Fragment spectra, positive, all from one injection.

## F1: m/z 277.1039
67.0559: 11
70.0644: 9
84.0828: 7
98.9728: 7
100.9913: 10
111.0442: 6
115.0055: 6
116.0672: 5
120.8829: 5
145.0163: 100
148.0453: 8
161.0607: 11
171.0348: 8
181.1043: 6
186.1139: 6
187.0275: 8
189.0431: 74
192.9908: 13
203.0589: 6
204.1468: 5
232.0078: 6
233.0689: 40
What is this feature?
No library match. No confident formula. Fragments with one fitting formula: 111.0442 C6H7O2+, 70.0644 C4H8N+.

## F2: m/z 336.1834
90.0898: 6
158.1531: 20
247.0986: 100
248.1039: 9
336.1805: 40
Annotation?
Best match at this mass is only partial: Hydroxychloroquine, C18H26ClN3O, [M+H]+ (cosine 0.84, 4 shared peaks). Ranked ion formulas (unconfirmed): C15H30NO5S+ 0.20.

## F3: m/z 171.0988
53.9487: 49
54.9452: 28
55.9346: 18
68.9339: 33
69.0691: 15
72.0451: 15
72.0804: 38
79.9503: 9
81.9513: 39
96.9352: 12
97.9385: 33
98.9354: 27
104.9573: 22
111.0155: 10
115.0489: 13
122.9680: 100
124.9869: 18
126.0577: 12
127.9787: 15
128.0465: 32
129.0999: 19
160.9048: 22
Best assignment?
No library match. No confident formula. Fragments with one fitting formula: 69.0691 C5H9+.

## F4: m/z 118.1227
44.0502: 65 C2H6N+ loss of C4H10O
45.0337: 31 C2H5O+ loss of C4H11N
46.0664: 4
58.0657: 72 C3H8N+ loss of C3H8O
59.0732: 100
71.9291: 8
72.0809: 47 C4H10N+ loss of C2H6O
72.9357: 19
73.9379: 5
74.0965: 7 C4H12N+ loss of C2H4O
91.0544: 11
100.1117: 21 C6H14N+ loss of H2O
118.1227: 16 C6H16NO+ (precursor)
What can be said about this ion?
[M+H]+ of C6H15NO, probably N,N-Diethylethanolamine, CCN(CC)CCO. (p = 0.79).
Chance of each structure for C6H15NO [M+H]+: N,N-Diethylethanolamine, CCN(CC)CCO 79%; none of these 21%

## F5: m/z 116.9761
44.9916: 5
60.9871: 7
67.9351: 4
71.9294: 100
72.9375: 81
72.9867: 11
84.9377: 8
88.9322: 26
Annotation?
Reads as inorganic or metal-containing ion. (p = 0.80).

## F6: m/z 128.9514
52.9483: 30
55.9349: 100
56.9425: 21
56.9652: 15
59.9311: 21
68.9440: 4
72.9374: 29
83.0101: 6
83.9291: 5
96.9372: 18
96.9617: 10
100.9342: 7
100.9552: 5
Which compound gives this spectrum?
Reads as inorganic or metal-containing ion. (p = 0.80).

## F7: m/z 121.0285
65.0391: 100 C5H5+ loss of C2O2
67.0300: 14
93.0335: 29 C6H5O+ loss of CO
94.0398: 59
121.0290: 12 C7H5O2+ (precursor)
What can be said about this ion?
Ion formula C7H5O2+; adduct and structure open. (p = 1.00).
Chance of each structure: Salicylic acid, O=C(O)c1ccccc1O as [M+H-H2O]+ 30%; cyclopenta[b]furan-4-one, O=C1C=Cc2occc21 as [M+H]+ 9%; 8-oxabicyclo[3.2.1]octa-1(7),3,5-trien-2-one, O=c1ccc2ccc1o2 as [M+H]+ 6%; O=C1C=Cc2cocc21 as [M+H]+ (in silico) 4%; none of these 51%

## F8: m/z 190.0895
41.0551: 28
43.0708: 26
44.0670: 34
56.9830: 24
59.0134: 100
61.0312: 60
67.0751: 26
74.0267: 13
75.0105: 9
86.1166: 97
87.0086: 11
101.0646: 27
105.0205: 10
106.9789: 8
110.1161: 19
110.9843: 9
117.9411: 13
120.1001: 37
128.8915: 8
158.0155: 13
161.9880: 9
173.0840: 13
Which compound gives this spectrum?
Ion formula probably C8H16NO2S+. Some main peaks are unassigned, so the spectrum may be mixed.

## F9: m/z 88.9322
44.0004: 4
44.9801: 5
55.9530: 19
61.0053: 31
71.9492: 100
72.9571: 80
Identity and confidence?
Reads as inorganic or metal-containing ion. (p = 0.80).

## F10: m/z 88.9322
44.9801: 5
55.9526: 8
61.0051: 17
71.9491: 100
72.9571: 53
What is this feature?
Reads as inorganic or metal-containing ion. (p = 0.80).

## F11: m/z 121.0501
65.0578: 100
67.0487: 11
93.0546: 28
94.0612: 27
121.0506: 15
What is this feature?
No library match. No confident formula. Precursor loses CO to 93.0546. Fragments with one fitting formula: 93.0546 C3H9O3+.

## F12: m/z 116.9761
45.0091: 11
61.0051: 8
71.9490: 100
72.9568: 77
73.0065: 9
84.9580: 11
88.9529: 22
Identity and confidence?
Reads as inorganic or metal-containing ion. (p = 0.80).

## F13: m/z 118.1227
44.0502: 42 C2H6N+ loss of C4H10O
45.0342: 26 C2H5O+ loss of C4H11N
45.0461: 6
46.0662: 7
53.9403: 4
55.0552: 10
58.0660: 99
59.0736: 100
67.9360: 7
68.9355: 6
71.9305: 5
72.0810: 21 C4H10N+ loss of C2H6O
72.9364: 15
73.9377: 7
74.0972: 14 C4H12N+ loss of C2H4O
91.0550: 14
100.1123: 29 C6H14N+ loss of H2O
118.1221: 22 C6H16NO+ (precursor)
What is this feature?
[M+H]+ of C6H15NO; best candidate, uncertain: N,N-Diethylethanolamine, CCN(CC)CCO. The call may need more than this one scan. (p = 0.56).
Chance of each structure for C6H15NO [M+H]+: N,N-Diethylethanolamine, CCN(CC)CCO 56%; none of these 44%

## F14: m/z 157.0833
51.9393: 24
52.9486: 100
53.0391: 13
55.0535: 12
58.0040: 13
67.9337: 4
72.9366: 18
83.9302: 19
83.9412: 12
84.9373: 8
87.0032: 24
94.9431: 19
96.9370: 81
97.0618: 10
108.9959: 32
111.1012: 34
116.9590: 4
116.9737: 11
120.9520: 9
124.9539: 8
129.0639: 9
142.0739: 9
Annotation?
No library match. No confident formula. Precursor loses C2H4O2 to 97.0618. Fragments with one fitting formula: 55.0535 C4H7+.

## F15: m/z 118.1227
44.0499: 57 C2H6N+ loss of C4H10O
45.0342: 18 C2H5O+ loss of C4H11N
58.0653: 65 C3H8N+ loss of C3H8O
59.0733: 100
67.9365: 8
71.9292: 10
72.0811: 49 C4H10N+ loss of C2H6O
72.9370: 30
73.9373: 4
74.0972: 15 C4H12N+ loss of C2H4O
90.0902: 4 C4H12NO+ loss of C2H4
91.0540: 6
100.1126: 20 C6H14N+ loss of H2O
118.1231: 18 C6H16NO+ (precursor)
Best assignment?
[M+H]+ of C6H15NO, probably N,N-Diethylethanolamine, CCN(CC)CCO. Likely class: Organonitrogen compounds. (p = 0.79).
Chance of each structure for C6H15NO [M+H]+: N,N-Diethylethanolamine, CCN(CC)CCO 79%; none of these 21%

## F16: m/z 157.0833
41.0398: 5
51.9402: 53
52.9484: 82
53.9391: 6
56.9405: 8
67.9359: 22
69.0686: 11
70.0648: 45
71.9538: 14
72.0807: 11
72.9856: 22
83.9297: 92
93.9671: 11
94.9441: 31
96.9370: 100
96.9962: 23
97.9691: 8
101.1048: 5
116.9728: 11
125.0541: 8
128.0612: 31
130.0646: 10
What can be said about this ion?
Reads as inorganic or metal-containing ion. (p = 0.80).

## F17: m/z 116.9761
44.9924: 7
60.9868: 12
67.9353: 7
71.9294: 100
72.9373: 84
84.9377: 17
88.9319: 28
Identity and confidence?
Reads as inorganic or metal-containing ion. (p = 0.80).

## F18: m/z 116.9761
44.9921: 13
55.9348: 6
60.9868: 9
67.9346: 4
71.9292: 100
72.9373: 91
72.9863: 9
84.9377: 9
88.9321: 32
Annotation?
Reads as inorganic or metal-containing ion. (p = 0.80).

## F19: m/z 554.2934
110.0710: 14 C5H8N3+
138.0646: 7
164.1161: 5
209.1395: 23 C10H17N4O+
237.1340: 54 C11H17N4O2+
238.1334: 4 C15H16N3+
334.1501: 3
335.1299: 4 C10H19N6O7+
335.1548: 5 C12H23N4O7+
337.1610: 3
352.1609: 10 C15H22N5O5+
353.1651: 4
423.1577: 4
423.1970: 25 C18H27N6O6+
424.1907: 4
536.1251: 2
536.2807: 5 C24H38N7O7+ loss of H2O
554.2925: 100 C24H40N7O8+ (precursor)
Identity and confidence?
Ion C24H40N7O8+, likely [M+H]+ of C24H39N7O8; structure open. Likely class: Polypeptides. (p = 0.87).

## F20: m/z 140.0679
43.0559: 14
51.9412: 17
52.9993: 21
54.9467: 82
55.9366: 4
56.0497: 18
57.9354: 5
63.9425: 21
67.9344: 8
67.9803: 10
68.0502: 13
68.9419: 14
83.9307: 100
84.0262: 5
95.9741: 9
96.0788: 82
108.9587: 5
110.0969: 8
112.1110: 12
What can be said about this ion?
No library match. No confident formula. Precursor loses CO2 to 96.0788. Fragments with one fitting formula: 56.0497 C3H6N+.

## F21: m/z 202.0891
55.0538: 7 C4H7+
58.9950: 25 C2H3S+
79.0538: 27 C6H7+
84.0428: 7
84.9602: 9
85.0282: 6 C4H5O2+
91.0540: 9 C7H7+
96.0806: 7 C6H10N+
98.0968: 100 C6H12N+
105.0340: 5 C7H5O+ loss of C2H11NOS
108.9729: 10
113.0411: 60 C6H9S+ loss of C3H7NO2
116.0700: 6 C5H10NO2+ loss of C4H6S
116.9983: 9
139.0572: 19 C8H11S+ loss of CH5NO2
144.8670: 6
151.8636: 16
156.0825: 24
169.8670: 8
183.8502: 9
185.0621: 17 C9H13O2S+ loss of NH3
202.0874: 31 C9H16NO2S+ (precursor)
What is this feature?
Ion formula probably C9H16NO2S+. Likely class: Carboxylic acids and derivatives. (p = 0.83).
Chance of each structure for C9H15NO2S [M+H]+: 1-thia-4-azaspiro[4.5]decane-3-carboxylic acid, O=C(O)C1CSC2(CCCCC2)N1 21%; 8-methyl-1-thia-4-azaspiro[4.4]nonane-3-carboxylic acid, CC1CCC2(C1)NC(C(=O)O)CS2 3%; none of these 76%

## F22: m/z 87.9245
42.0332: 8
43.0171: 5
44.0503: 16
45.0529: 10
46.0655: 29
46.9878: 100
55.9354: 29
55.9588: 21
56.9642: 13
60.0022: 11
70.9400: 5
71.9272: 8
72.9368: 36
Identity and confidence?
Reads as inorganic or metal-containing ion. (p = 0.80).

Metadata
Organism: Homo sapiens
MS platform: 6545 Q-TOF LC/MS
Study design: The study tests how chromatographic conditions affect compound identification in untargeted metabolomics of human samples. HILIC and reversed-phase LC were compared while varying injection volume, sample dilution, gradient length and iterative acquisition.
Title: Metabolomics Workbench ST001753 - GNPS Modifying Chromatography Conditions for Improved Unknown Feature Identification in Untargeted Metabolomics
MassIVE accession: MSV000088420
